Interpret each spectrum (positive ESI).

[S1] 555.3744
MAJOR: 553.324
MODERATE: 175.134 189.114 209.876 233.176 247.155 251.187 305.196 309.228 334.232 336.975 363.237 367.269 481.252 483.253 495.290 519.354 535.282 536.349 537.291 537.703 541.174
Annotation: Ion formula probably C27H55O11+. Much of the strong signal is not assigned to this ion. Eluted at 414 s.

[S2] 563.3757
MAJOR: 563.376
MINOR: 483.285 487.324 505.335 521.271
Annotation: Tentatively PPG (9), CC(O)COC(C)COC(C)COC(C)COC(C)COC(C)COC(C)COC(C)COC(C)CO (C27H56O10, [M+Na]+). This ion alone may not settle the call. Eluted at 421 s.

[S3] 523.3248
MAJOR: 523.324 [C27H48NaO8+ precursor]
MODERATE: 381.188 [C18H30NaO7+] 421.220 [C21H34NaO7+]
MINOR: 171.063 [C6H12NaO4+] 212.164 243.120 [C10H20NaO5+] 259.114 [C10H20NaO6+] 287.146 [C12H24NaO6+] 435.235 [C22H36NaO7+ (C5H12O lost)] 465.241 505.253 505.324 521.308
Annotation: Ion formula probably C27H48NaO8+. Eluted at 447 s.

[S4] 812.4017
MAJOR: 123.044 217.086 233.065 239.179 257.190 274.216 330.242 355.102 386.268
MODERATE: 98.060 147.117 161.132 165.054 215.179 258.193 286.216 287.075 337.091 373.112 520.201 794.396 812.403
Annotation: Low-mass fragments fit 161.132 C12H17+, 147.117 C11H15+, 123.044 C7H7O2+. Eluted at 406 s.

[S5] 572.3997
MAJOR: 131.070 [C6H11O3+]
MODERATE: 59.050 [C3H7O+] 117.091 [C6H13O2+] 175.134 281.098 313.124 367.135 399.161 453.174 570.328
MINOR: 131.899 133.065 133.086 167.107 181.122 189.112 [C9H17O4+] 251.130 289.113 368.141 413.219 485.203 530.736
Annotation: C27H58NO11+; most likely C27H54O11 as [M+NH4]+. No structure assigned. Likely class: Organooxygen compounds. This scan alone may not settle the call. Eluted at 410 s.
Candidates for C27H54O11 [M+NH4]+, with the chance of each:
CC(O)COC(C)COC(C)COC(C)COC(C)COC(C)COC(C)COC(C)COC(C)C(=O)O (in silico), p=19%
CC(O)COC(C)COC(C)COC(C)C(=O)OC(C)COC(C)COC(C)COC(C)COC(C)CO, p=6%
CC(O)COC(C)COC(C)COC(C)COC(C)COC(C)COC(C)COC(C)COCCC(=O)O, p=3%
something else, p=72%

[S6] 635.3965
MAJOR: 635.398 [C30H60NaO12+ precursor]
MODERATE: 69.033 [C4H5O+] 87.044 [C4H7O2+] 103.039 [C4H7O3+] 131.070 [C6H11O3+] 133.086 155.070 [C8H11O3+] 175.096 [C8H15O4+] 563.377 599.342 600.345
MINOR: 83.049 [C5H7O+] 89.059 [C4H9O2+] 139.112 [C9H15O+] 147.065 [C6H11O4+] 157.122 [C9H17O2+] 165.090 [C10H13O2+] 219.122 [C10H19O5+] 303.195 [C19H27O3+] 321.206 [C19H29O4+] 347.221 [C21H31O4+] 553.337
Annotation: C30H60NaO12+; most likely C30H60O12 as [M+Na]+. No structure assigned. This ion alone may not settle the call. Eluted at 444 s.

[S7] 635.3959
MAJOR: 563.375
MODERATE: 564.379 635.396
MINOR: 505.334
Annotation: C30H60NaO12+; most likely C30H60O12 as [M+Na]+. No structure assigned. This ion alone may not settle the call. Eluted at 452 s.

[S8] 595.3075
MAJOR: 537.303 577.298 [C29H46NaO10+ (H2O lost)] 595.308 [C29H48NaO11+ precursor]
MODERATE: 538.307
MINOR: 301.125 381.188 439.193 479.223 519.292 549.303 551.318 578.301 593.390
Annotation: C29H48NaO11+; most likely C29H48O11 as [M+Na]+. No structure assigned. Eluted at 431 s.

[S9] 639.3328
MAJOR: 581.329 621.326 [C31H50NaO11+ (H2O lost)] 639.334 [C31H52NaO12+ precursor]
MODERATE: 331.151 [C17H24NaO5+] 603.326 637.414
MINOR: 277.104 332.154 333.167 345.151 523.251 537.306 563.321 565.344 579.311 [C29H48NaO10+ (C2H4O2 lost)] 580.317 582.331 593.326 595.346 604.332 619.309 622.340
Annotation: Ion formula probably C31H52NaO12+. Eluted at 431 s.

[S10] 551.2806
MAJOR: 493.277 533.273 [C27H42NaO9+ (H2O lost)] 551.283 [C27H44NaO10+ precursor]
MODERATE: 494.281 505.277 [C26H42NaO8+ (CH2O2 lost)] 534.276
MINOR: 257.100 337.162 395.167 435.199 475.267 495.283 506.279 535.277
Annotation: C27H44NaO10+; most likely C27H44O10 as [M+Na]+. No structure assigned. Eluted at 436 s.

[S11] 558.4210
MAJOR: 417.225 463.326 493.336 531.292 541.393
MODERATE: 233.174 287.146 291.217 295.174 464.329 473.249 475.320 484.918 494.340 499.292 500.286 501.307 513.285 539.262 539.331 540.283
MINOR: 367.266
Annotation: Ion formula probably C27H60NO10+. This ion alone may not settle the call. Much of the strong signal is not assigned to this ion. Eluted at 409 s.

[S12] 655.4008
MAJOR: 655.402 [C33H60NaO11+ precursor]
MODERATE: 553.297 [C27H46NaO10+]
MINOR: 287.146 [C12H24NaO6+] 375.198 [C16H32NaO8+] 381.151 [C17H26NaO8+] 391.194 419.226 467.189 513.267 [C24H42NaO10+] 553.227 565.391 [C29H57O10+ (C4H3NaO lost)]
Annotation: Ion formula probably C33H60NaO11+. This ion alone may not settle the call. Eluted at 443 s.

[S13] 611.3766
MAJOR: 611.376 [C31H56NaO10+ precursor]
MODERATE: 469.241 [C22H38NaO9+] 509.272 [C25H42NaO9+]
MINOR: 243.119 [C10H20NaO5+] 261.130 [C10H22NaO6+] 331.172 [C14H28NaO7+] 347.168 [C14H28NaO8+] 523.287 [C26H44NaO9+ (C5H12O lost)] 551.318 [C28H48NaO9+ (C3H8O lost)] 609.358
Annotation: Ion formula probably C31H56NaO10+. This ion alone may not settle the call. Eluted at 449 s.

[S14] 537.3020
MAJOR: 537.303 [C27H46NaO9+ precursor]
MODERATE: 381.188 [C18H30NaO7+]
MINOR: 171.063 [C6H12NaO4+] 243.120 [C10H20NaO5+] 259.115 [C10H20NaO6+] 287.146 [C12H24NaO6+] 305.155 [C12H26NaO7+] 421.219 [C21H34NaO7+] 519.300 520.010
Annotation: C27H46NaO9+; most likely C27H46O9 as [M+Na]+. No structure assigned. Likely class: Benzene and substituted derivatives. This scan alone may not settle the call. Eluted at 421 s.

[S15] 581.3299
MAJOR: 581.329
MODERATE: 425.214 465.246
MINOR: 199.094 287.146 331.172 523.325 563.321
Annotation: Ranked ion formulas (unconfirmed): C30H46N4NaO6+ 0.12. Eluted at 432 s.

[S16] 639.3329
MAJOR: 581.329 639.334 [C31H52NaO12+ precursor]
MODERATE: 621.324 [C31H50NaO11+ (H2O lost)]
MINOR: 345.152 523.250 563.316 565.384 582.331 593.330 622.328
Annotation: Ion formula probably C31H52NaO12+. Eluted at 441 s.

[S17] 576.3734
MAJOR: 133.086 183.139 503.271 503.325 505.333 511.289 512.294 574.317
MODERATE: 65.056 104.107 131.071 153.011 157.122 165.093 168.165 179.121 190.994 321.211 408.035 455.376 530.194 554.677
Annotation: Low-mass fragments fit 157.122 C9H17O2+, 131.071 C6H11O3+, 104.107 C5H14NO+. Eluted at 424 s.

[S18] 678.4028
MAJOR: 597.362 [C32H53O10+ (CH7NO3 lost)] 643.368 [C33H55O12+ (H2O + NH3 lost)] 644.372
MODERATE: 285.170 [C15H25O5+] 367.109 373.222 [C19H33O7+] 379.248 [C22H35O5+] 385.118 421.258 423.274 [C24H39O6+] 465.285 467.300 [C26H43O7+] 509.310 511.328 [C31H45NO5+•] 598.366 607.404 [C31H59O11+ (C2HNO2 lost)] 615.367 621.384 [C31H57O12+ (C2H3NO lost)] 625.350 661.275 661.380 [C33H57O13+ (NH3 lost)] 662.382
Annotation: C33H60NO13+; most likely C33H56O13 as [M+NH4]+. No structure assigned. This scan alone may not settle the call. Eluted at 437 s.

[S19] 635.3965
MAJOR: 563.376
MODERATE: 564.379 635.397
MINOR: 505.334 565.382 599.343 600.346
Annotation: C30H60NaO12+; most likely C30H60O12 as [M+Na]+. No structure assigned. This ion alone may not settle the call. Eluted at 445 s.

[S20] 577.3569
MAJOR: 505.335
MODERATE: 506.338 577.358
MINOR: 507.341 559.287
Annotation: C27H54NaO11+; most likely C27H54O11 as [M+Na]+. No structure assigned. This scan alone may not settle the call. Eluted at 408 s.
Candidates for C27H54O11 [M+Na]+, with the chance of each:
CCCCCCCCOCCOCCOCCOCCOCCOCCOCCOCCOCCC(=O)O, p=41%
something else, p=59%

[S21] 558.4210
MAJOR: 59.050 [C3H7O+] 104.107 117.091 [C6H13O2+] 175.133 [C9H19O3+] 463.327 [C24H47O8+ (C3H13NO2 lost)] 475.326 556.352
MODERATE: 89.060 [C4H9O2+] 103.039 [C4H7O3+] 103.075 [C5H11O2+] 131.070 [C6H11O3+] 132.102 133.086 147.102 [C7H15O3+] 177.113 [C8H17O4+] 181.158 [C12H21O+] 225.184 [C14H25O2+] 233.173 243.197 [C17H25N+•] 287.222 [C16H31O4+] 331.250 375.276
Annotation: Ion formula probably C27H60NO10+. Eluted at 408 s.

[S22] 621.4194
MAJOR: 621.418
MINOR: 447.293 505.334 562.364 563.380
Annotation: Ion formula probably C30H62NaO11+. This scan alone may not settle the call. Eluted at 445 s.

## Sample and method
Source: Ostreopsis
MS platform: LTQ Orbitrap Elite
Extract: PPL solid phase extraction at pH 8
Method: HCD 25 fragmentation
Material: culture supernatant
Data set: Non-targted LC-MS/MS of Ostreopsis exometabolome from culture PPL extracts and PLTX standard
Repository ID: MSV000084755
